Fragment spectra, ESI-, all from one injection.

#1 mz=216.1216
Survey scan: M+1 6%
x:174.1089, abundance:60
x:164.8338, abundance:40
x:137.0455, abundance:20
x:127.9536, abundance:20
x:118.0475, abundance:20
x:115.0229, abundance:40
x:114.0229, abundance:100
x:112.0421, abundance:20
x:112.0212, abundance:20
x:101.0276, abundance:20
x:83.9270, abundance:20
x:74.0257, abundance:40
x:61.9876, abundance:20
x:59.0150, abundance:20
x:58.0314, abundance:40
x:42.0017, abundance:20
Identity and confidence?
Formula: undetermined. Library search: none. Retention 4.0 min.

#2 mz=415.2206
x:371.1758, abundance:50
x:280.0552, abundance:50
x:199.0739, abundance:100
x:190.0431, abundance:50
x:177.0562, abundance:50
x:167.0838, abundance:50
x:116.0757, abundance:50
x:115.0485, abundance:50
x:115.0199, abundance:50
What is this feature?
Ion formula probably C17H35O11-. May be an in-source fragment. Much of the strong signal is not assigned to this ion. The spectrum may be mixed. Retention 4.0 min.

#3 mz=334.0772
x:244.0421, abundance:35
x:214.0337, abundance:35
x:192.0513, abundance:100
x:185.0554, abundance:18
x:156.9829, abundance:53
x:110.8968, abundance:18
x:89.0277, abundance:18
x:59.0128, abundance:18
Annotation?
Ion formula probably C10H15F3NO8-. This ion alone may not settle the call. (p = 0.54). Retention 4.0 min.

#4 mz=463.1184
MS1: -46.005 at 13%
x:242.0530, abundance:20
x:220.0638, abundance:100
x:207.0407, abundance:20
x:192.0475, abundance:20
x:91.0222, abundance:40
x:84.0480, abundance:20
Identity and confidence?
Ranked ion formulas (unconfirmed): C21H23N2O8S- (87% of fragment height). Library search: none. Retention 4.0 min.

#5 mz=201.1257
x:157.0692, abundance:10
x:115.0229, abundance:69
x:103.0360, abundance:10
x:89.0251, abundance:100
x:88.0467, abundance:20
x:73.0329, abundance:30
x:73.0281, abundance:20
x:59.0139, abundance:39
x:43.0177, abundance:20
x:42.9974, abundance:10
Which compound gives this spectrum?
Likely formula C9H18N2O3 ([M-H]-, ion C9H17N2O3-). Class: Carboxylic acids and derivatives. A better scan would help confirm this. (p = 0.85) The spectrum may be mixed. Retention 4.1 min.

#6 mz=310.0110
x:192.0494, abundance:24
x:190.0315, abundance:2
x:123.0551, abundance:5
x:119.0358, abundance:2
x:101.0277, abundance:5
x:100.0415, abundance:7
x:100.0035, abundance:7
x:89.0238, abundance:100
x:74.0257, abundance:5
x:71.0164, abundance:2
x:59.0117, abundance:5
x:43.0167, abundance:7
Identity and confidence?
Low-mass fragments fit 100.0415 C4H6NO2-, 100.0035 C3H2NO3-, 89.0238 C3H5O3-. Possible markers: 89.0238 (lactate). Formula: undetermined. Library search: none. Retention 4.1 min.

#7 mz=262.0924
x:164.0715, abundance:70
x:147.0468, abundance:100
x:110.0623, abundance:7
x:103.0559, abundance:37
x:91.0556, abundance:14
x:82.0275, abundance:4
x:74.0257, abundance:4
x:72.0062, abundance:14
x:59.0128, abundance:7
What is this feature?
Ion formula probably C10H16NO7-. This ion alone may not settle the call. (p = 0.71) The spectrum may be mixed. Retention 4.1 min.

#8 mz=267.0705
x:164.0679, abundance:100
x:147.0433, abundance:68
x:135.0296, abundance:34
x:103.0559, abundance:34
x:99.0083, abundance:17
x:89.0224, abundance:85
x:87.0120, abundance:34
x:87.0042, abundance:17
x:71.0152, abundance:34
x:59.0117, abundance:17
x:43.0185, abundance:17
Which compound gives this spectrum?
Mass differences fit C5H8O4 to 135.0296. Low-mass fragments fit 103.0559 C8H7-, 71.0152 C3H3O2-, 43.0185 C2H3O-. Formula: undetermined. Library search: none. The spectrum may be mixed. Retention 4.1 min.

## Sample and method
Sample origin: Homo sapiens
Instrument: ABI Sciex 6600 TripleTOF
Preparation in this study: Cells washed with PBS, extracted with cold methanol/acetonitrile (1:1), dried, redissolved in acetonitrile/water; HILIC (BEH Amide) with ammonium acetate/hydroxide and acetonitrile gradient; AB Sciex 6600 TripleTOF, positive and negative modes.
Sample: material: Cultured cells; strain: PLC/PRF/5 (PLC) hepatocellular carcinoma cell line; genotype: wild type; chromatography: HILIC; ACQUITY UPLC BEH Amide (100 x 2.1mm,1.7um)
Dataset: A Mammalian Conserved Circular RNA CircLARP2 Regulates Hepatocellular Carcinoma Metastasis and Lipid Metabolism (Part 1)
